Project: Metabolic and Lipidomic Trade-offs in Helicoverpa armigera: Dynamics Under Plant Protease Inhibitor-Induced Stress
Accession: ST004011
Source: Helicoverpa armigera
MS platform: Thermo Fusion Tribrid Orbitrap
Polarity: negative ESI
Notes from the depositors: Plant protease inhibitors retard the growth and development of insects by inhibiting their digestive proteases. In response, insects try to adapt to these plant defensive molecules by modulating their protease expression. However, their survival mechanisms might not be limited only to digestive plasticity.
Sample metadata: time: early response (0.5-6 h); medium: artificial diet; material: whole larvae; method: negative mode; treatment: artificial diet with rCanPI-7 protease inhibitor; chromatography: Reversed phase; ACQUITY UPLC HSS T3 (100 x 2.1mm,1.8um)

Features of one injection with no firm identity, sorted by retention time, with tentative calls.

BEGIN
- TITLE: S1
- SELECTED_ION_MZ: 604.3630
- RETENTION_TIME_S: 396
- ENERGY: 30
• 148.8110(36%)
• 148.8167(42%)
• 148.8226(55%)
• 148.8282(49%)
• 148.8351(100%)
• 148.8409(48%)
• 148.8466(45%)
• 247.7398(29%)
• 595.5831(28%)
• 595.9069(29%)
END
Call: Likely multiply charged ion. Another ion of the same compound would help confirm this.

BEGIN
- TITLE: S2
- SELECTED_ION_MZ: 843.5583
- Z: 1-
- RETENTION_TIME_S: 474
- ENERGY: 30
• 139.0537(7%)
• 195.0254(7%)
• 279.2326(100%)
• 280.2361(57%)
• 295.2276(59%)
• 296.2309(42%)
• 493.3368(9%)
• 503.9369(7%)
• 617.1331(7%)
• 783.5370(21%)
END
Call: Probably PC 36:4;O, C44H80NO9P, as [M+HCOO]-. What was isolated is the M+1 isotope of that ion.

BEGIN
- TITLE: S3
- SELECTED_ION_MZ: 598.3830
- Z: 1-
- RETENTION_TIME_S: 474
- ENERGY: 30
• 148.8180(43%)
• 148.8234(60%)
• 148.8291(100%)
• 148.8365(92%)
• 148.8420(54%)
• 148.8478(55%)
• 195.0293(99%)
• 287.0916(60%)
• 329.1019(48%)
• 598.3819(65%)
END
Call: Tentative composition C36H53O7-. What was isolated is the M+1 isotope of that ion.

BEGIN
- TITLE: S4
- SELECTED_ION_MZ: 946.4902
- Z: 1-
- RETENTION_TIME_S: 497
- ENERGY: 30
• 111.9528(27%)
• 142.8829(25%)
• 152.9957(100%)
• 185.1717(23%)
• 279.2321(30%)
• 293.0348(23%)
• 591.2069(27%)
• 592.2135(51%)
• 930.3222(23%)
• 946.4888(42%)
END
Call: Tentative composition C47H79O15P2-. What was isolated is the M+1 isotope of that ion.

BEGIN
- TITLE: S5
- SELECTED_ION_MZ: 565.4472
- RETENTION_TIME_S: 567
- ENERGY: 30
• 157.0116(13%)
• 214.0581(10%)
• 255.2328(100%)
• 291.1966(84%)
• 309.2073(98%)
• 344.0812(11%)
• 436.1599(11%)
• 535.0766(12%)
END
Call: Tentative composition C34H61O6-. Class: Fatty Acyls.
Assigned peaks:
309.2073: C18H29O4-
291.1966: C18H27O3-
255.2328: C16H31O2-

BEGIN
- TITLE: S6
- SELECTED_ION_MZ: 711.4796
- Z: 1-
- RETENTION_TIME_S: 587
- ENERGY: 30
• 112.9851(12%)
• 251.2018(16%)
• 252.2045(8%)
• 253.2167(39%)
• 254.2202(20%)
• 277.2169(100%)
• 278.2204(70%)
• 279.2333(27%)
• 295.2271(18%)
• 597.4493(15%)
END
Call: [M-H]- of C40H71O8P; a weak lead is CCCCCC=CCC=CCCCCCCCC(=O)OCC(COP(=O)(O)OC)OC(=O)CCCCCCCC=CCC=CCCCCC or something close to it. What was isolated is the M+2 isotope of that ion.

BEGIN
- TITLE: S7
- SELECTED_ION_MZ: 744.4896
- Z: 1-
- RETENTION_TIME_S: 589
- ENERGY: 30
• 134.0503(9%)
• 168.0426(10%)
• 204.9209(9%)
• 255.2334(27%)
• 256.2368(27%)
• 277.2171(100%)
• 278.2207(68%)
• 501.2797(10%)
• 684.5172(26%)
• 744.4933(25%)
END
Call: Tentative composition C40H72O10P-.

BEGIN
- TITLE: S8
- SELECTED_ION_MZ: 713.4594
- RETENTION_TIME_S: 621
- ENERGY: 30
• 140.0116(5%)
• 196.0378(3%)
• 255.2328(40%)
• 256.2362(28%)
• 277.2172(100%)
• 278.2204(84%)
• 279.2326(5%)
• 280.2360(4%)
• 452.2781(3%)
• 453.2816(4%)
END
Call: Tentative formulas, best first: C37H65N2O11-, score 0.24. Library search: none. The spectrum may be mixed.

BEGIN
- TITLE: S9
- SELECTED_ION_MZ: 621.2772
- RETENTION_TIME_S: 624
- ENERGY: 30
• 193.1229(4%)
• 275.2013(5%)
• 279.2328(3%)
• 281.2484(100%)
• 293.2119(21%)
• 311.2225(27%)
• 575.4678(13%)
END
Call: Tentative formulas, best first: C28H45O15-, score 0.85; C29H49O10S2-, score 0.11. Assuming C28H45O15-: main product ions: 311.2225 C18H31O4-, 293.2119 C18H29O3-, 281.2484 C18H33O2-, 275.2013 C18H27O2-, 193.1229 C12H17O2-. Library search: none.

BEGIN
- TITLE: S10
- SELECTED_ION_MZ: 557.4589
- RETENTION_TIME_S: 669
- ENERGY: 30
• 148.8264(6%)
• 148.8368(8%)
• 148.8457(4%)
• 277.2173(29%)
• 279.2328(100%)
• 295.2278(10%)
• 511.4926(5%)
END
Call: Tentative composition C36H61O4-. Another ion of the same compound would help confirm this.
Assigned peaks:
295.2278: C18H31O3-
279.2328: C18H31O2-
277.2173: C18H29O2-

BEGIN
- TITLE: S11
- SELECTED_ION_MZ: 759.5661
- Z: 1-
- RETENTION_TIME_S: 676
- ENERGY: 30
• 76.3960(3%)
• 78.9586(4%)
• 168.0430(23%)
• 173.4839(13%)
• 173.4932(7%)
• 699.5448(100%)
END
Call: Probably SM 35:2;O2, C40H79N2O6P, as [M+HCOO]-.
Assigned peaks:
699.5448: C39H76N2O6P- loss of C2H4O2
168.0430: C4H11NO4P-
78.9586: O3P-

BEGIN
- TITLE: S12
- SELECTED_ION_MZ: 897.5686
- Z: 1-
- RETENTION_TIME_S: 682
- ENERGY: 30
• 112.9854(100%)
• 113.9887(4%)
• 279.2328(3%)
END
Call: Tentative composition C45H86O15P-. Another ion of the same compound would help confirm this. Some main peaks are unassigned, so the spectrum may be mixed.

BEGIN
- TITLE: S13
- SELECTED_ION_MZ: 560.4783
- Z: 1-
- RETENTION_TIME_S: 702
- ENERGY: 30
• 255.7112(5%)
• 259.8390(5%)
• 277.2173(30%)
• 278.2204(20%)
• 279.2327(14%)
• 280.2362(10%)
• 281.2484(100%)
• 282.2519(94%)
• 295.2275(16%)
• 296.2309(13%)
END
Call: Composition C36H63O4-; not identified further. Class: Fatty Acyls. What was isolated is the M+1 isotope of that ion.

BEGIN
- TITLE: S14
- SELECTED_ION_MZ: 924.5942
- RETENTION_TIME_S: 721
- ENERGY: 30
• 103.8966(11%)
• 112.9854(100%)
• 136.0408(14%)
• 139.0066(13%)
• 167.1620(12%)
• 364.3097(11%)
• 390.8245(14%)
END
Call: Tentative composition C48H88NNaO12P-. Another ion of the same compound would help confirm this.
Assigned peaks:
136.0408: C7H6NO2-
112.9854: C2H2NaO4-

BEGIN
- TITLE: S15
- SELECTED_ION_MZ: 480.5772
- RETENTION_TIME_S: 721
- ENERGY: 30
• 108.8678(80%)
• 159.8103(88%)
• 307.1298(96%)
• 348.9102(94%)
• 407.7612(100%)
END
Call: Likely inorganic or metal-containing ion.

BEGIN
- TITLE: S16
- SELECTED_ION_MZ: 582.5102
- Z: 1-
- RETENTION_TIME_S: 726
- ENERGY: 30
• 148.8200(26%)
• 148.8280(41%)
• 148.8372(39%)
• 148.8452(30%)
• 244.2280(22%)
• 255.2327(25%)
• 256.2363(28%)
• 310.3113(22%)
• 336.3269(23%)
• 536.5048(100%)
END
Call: Composition C35H68NO5-; not identified further.

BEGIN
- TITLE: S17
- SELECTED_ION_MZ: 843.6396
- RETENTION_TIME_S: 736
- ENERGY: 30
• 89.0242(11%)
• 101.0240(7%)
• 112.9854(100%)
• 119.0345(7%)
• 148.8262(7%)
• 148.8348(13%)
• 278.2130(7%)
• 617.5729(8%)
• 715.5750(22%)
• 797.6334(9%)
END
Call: Composition C47H88NO11-; not identified further. What was isolated is the M+1 isotope of that ion. The spectrum may be mixed.

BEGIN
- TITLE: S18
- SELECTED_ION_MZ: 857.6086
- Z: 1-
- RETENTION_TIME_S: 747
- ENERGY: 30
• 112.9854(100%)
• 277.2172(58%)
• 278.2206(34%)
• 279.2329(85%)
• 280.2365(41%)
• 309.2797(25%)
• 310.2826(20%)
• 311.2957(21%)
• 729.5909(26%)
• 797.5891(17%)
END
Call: Composition C47H87NO10P-; not identified further. Class: Glycerophospholipids. What was isolated is the M+1 isotope of that ion.

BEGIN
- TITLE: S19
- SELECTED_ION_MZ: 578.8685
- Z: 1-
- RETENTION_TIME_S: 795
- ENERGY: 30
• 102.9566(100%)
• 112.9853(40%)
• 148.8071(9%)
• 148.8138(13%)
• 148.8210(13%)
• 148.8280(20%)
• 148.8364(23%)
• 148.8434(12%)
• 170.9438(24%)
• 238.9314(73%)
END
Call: Likely inorganic or metal-containing ion.

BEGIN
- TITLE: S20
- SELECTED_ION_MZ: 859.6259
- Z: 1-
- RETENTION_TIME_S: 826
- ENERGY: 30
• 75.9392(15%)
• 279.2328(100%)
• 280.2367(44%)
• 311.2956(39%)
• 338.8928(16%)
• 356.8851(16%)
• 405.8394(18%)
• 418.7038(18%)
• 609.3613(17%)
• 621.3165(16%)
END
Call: Composition C47H89NO10P-; not identified further. What was isolated is the M+1 isotope of that ion.

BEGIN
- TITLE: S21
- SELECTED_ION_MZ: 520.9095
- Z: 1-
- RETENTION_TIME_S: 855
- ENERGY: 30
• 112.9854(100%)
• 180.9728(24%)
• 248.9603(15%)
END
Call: Likely inorganic or metal-containing ion.

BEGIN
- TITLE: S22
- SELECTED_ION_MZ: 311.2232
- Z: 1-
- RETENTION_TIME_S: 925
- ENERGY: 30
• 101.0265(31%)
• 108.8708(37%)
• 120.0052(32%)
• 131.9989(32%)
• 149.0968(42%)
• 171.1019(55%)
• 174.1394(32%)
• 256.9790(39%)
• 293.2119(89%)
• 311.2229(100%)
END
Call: Composition C18H31O4-; not identified further.

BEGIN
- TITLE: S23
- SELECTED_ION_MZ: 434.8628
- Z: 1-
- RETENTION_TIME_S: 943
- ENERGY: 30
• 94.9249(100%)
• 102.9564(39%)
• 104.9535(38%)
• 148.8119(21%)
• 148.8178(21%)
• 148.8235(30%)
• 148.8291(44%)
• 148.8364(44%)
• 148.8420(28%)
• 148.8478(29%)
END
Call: Likely inorganic or metal-containing ion.

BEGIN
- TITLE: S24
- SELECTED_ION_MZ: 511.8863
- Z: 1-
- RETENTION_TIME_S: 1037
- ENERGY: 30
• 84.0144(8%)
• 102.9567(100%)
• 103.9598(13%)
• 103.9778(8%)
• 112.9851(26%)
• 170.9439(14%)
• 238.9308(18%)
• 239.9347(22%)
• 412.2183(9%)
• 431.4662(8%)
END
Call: Likely inorganic or metal-containing ion.

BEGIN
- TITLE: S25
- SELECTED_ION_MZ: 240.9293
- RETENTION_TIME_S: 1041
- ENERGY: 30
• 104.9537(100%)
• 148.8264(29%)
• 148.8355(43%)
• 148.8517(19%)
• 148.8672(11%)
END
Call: Likely inorganic or metal-containing ion.

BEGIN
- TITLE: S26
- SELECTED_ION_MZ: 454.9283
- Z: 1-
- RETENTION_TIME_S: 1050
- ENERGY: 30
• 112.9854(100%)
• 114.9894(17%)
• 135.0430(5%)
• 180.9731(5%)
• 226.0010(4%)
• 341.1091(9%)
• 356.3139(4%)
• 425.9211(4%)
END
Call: Likely inorganic or metal-containing ion. The spectrum may be mixed.

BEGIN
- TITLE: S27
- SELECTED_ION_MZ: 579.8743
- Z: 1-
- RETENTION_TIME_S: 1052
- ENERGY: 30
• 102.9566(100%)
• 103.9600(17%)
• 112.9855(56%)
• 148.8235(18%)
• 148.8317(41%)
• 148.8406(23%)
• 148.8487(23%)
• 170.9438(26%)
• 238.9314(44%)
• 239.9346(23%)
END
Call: Likely inorganic or metal-containing ion.
